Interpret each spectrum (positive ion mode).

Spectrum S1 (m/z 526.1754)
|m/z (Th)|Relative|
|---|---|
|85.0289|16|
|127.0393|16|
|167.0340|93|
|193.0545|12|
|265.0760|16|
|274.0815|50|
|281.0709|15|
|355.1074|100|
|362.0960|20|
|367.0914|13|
Tentative composition C20H32NO15+. Retention time: 112 s.

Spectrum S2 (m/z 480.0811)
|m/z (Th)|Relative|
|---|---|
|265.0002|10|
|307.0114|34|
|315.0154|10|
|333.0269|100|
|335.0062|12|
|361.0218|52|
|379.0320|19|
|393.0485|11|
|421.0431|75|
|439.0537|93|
Probably not a sample metabolite as such: iron adduct ion, FeC16H26NO12+. Estimated probability 0.57. Retention time: 113 s.

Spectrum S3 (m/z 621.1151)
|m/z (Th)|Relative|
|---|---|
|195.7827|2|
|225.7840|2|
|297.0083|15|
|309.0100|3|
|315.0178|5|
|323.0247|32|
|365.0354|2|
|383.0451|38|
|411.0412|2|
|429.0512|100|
Mass differences fit C12H20O10 to 297.0083. Tentative formulas, best first: C29H27NaO12P+ (87% of fragment height). Retention time: 114 s.

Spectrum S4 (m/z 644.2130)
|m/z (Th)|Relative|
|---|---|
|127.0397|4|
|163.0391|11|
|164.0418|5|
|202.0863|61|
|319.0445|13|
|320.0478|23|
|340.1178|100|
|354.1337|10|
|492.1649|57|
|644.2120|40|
Tentative composition C35H34NO11+. Another ion of the same compound would help confirm this. Estimated probability 0.68. Retention time: 116 s.
Peak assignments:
  127.0397: C6H7O3+
  163.0391: C9H7O3+
  202.0863: C12H12NO2+
  319.0445: C15H11O8+
  340.1178: C19H18NO5+
  354.1337: C20H20NO5+
  492.1649: C27H26NO8+ (loss of C8H8O3)
  644.2120: C35H34NO11+ precursor

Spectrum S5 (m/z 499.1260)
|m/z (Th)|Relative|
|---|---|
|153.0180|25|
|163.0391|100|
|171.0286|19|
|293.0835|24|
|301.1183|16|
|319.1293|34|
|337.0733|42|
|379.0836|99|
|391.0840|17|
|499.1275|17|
Mass differences fit C6H10O5 to 337.0733. Retention time: 200 s.

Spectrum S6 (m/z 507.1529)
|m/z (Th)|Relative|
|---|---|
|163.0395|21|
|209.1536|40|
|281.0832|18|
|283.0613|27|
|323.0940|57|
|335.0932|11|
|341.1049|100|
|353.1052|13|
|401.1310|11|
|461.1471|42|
Mass differences fit CH2O2 to 461.1471. Tentative formulas, best first: C25H23N4O8+ (88% of fragment height). Retention time: 207 s.

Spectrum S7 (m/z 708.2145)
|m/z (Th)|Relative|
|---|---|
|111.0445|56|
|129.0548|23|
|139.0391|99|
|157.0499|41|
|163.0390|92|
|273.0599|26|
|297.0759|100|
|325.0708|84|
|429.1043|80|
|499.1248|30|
Tentative composition C32H38NO17+. Another ion of the same compound would help confirm this. Estimated probability 0.88. Retention time: 215 s.
Peak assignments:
  111.0445: C6H7O2+
  129.0548: C6H9O3+
  139.0391: C7H7O3+
  157.0499: C7H9O4+
  163.0390: C9H7O3+
  297.0759: C17H13O5+
  325.0708: C18H13O6+
  429.1043: C18H21O12+
  499.1248: C25H23O11+

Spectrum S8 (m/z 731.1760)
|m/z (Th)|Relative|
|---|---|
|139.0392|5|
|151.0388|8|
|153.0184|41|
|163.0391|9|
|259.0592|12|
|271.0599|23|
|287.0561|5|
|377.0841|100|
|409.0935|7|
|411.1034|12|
Tentative formulas, best first: C39H32NaO13+ (89% of fragment height). Retention time: 222 s.

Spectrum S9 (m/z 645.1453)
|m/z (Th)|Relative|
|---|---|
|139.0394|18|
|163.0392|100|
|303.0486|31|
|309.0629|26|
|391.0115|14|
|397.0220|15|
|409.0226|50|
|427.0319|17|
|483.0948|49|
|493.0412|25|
C30H29O16+; most likely C30H28O16 as [M+H]+. No structure assigned. This scan alone may not settle the call. Estimated probability 0.80. Retention time: 224 s.
Peak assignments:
  139.0394: C7H7O3+
  163.0392: C9H7O3+
  309.0629: C14H13O8+
  427.0319: C20H11O11+
  483.0948: C24H19O11+ (loss of C6H10O5)

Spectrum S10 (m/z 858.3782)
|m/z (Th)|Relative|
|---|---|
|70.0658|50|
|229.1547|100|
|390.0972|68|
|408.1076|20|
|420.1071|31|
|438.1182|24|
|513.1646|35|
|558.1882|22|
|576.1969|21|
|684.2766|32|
Tentative composition C41H56N5O15+. Another ion of the same compound would help confirm this. Estimated probability 0.73. Retention time: 268 s.
Peak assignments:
  70.0658: C4H8N+
  229.1547: C11H21N2O3+
  558.1882: C18H32N5O15+

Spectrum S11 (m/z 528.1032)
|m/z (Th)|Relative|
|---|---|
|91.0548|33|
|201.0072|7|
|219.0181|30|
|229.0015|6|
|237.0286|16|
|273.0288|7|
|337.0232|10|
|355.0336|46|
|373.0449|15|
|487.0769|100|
Low-mass fragments fit 91.0548 C7H7+. Often a marker: 91.0548 (benzyl or tropylium); isomers are possible. Tentative formulas, best first: C18H26NO15S+ (97% of fragment height). Retention time: 280 s.

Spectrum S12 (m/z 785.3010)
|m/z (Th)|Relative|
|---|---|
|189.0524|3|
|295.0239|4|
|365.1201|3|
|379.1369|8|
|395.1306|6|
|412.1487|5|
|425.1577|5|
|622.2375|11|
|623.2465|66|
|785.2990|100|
C38H50NaO16+; most likely C38H50O16 as [M+Na]+. No structure assigned. Another ion of the same compound would help confirm this. Estimated probability 0.78. Retention time: 302 s.
Peak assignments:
  189.0524: C9H10NaO3+
  365.1201: C16H22NaO8+
  379.1369: C17H24NaO8+
  395.1306: C26H19O4+
  425.1577: C22H26NaO7+
  622.2375: C32H39NaO11+•
  623.2465: C32H40NaO11+ (loss of C6H10O5)
  785.2990: C38H50NaO16+ precursor

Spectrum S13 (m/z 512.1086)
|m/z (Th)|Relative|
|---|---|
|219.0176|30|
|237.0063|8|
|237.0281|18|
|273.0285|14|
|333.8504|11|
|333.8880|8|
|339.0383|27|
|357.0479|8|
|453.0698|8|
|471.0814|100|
Tentative formulas, best first: C18H26NO14S+ (83% of fragment height). Under C18H26NO14S+: main product ions: 471.0814 C16H23O14S+, 453.0698 C16H21O13S+, 357.0479 C14H13O11+, 339.0383 C11H15O10S+, 273.0285 C7H13O9S+, 219.0176 C4H11O8S+. Retention time: 310 s.

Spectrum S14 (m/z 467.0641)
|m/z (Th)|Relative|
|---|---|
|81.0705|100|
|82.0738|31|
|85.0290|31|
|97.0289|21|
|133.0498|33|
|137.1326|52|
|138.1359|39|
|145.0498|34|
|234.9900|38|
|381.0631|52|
Mass differences fit C3H2O3 to 381.0631. Low-mass fragments fit 137.1326 C10H17+, 97.0289 C5H5O2+, 85.0290 C4H5O2+, 81.0705 C6H9+. Retention time: 328 s.

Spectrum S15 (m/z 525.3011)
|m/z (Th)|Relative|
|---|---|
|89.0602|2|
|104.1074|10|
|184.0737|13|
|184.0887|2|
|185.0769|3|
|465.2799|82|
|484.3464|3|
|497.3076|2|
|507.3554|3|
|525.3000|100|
Mass differences fit C2H4O2 to 465.2799. Low-mass fragments fit 104.1074 C5H14NO+. Tentative formulas, best first: C27H45N2O6S+ (67% of fragment height). Retention time: 498 s.

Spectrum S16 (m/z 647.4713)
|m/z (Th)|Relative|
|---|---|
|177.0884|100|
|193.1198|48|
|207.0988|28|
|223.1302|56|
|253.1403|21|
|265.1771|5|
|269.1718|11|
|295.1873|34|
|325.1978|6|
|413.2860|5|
Unassigned. Retention time: 508 s.

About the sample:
Sample origin: Hamamelis vernalis
Mass spectrometer: Orbitrap Fusion
Material: leaf
Setting: botanical garden, adult live plants
Dataset: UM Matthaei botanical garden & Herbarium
